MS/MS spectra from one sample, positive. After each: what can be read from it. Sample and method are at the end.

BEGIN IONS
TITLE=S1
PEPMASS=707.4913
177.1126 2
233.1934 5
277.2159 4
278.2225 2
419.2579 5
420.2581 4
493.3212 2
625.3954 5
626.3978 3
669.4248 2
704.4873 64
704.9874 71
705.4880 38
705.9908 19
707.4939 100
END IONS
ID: Ion formula probably C45H71O2S2+. A better scan would help confirm this. Much of the strong signal is not assigned to this ion. Retention 687 s.

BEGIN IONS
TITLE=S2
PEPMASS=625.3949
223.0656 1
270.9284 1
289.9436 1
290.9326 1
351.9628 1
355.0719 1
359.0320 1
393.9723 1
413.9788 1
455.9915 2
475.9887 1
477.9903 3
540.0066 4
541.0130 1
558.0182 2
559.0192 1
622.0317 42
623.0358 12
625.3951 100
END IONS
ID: Ion formula probably C32H58NaO10+. Another ion of the same compound would help confirm this. Retention 704 s.

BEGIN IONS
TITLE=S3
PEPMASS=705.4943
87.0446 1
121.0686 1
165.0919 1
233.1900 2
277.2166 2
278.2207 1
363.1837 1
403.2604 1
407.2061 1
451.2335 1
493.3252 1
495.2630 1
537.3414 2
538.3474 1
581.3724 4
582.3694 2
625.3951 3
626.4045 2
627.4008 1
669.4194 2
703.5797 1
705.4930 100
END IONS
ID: Small ions: 165.0919 C10H13O2+, 87.0446 C4H7O2+. Retention 715 s.

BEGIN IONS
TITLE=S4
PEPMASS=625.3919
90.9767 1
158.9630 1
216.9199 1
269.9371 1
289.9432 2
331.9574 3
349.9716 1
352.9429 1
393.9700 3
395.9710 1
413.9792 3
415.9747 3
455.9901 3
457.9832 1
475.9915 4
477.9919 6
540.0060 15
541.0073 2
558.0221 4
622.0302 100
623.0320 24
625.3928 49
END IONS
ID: Ion formula probably C32H58NaO10+. Another ion of the same compound would help confirm this. Much of the strong signal is not assigned to this ion. Retention 727 s.

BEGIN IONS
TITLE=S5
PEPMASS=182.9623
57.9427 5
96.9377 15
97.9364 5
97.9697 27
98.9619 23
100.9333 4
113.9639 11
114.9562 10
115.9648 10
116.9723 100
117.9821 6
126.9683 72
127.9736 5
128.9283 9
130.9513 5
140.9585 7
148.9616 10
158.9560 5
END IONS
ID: Likely inorganic or metal-containing ion. Retention 732 s.

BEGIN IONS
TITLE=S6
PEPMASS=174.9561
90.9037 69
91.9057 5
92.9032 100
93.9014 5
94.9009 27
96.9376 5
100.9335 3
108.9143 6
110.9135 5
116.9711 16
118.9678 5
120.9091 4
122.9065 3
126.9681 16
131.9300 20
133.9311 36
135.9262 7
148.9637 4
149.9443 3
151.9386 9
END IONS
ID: Likely inorganic or metal-containing ion. Retention 734 s.

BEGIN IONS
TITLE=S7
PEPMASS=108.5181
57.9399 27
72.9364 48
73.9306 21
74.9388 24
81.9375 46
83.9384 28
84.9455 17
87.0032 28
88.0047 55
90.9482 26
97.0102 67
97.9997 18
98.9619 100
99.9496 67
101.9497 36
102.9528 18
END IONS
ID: Likely inorganic or metal-containing ion. Retention 734 s.

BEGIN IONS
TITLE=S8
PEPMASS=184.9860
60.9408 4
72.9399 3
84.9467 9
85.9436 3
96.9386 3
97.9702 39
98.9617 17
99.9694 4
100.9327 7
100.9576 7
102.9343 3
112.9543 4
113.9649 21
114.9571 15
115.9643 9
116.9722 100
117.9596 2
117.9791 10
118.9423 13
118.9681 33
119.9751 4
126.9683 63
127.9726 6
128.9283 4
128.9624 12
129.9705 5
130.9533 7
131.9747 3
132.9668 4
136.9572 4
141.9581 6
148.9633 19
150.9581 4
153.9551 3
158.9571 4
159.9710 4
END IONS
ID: Likely inorganic or metal-containing ion. Retention 735 s.

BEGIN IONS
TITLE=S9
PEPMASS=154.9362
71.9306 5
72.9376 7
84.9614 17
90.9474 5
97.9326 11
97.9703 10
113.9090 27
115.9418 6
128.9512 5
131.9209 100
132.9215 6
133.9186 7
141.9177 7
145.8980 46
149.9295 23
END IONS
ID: Likely inorganic or metal-containing ion. Retention 738 s.

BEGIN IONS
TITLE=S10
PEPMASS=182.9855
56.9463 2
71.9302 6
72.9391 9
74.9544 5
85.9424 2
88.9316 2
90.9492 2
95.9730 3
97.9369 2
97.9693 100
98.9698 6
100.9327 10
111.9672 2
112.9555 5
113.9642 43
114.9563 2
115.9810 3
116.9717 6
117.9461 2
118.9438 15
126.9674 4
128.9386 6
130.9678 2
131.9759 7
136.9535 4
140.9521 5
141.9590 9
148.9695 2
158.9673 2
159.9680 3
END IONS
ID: Likely inorganic or metal-containing ion. Retention 740 s.

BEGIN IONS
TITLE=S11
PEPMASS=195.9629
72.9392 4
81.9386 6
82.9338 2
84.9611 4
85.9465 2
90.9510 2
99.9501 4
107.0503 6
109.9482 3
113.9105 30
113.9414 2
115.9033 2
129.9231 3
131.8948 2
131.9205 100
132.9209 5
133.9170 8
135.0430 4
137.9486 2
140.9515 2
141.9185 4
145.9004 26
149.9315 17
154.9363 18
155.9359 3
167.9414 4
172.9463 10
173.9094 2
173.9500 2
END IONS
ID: Likely inorganic or metal-containing ion. Retention 741 s.

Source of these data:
Sample origin: Homo sapiens
MS platform: maXis
Preparation in this study: Feces extracted in 50% MeOH with sulfamethazine, diluted 10x, C18 reversed-phase UHPLC on a Bruker maXis Impact QTOF.
Study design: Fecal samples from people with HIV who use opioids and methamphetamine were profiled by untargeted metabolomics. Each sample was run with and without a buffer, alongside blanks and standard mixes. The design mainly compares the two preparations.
Extract: 50% methanol
Treatment: with buffer
Material: feces
Method: C18 RP-UHPLC, Bruker maXis Impact
Clinical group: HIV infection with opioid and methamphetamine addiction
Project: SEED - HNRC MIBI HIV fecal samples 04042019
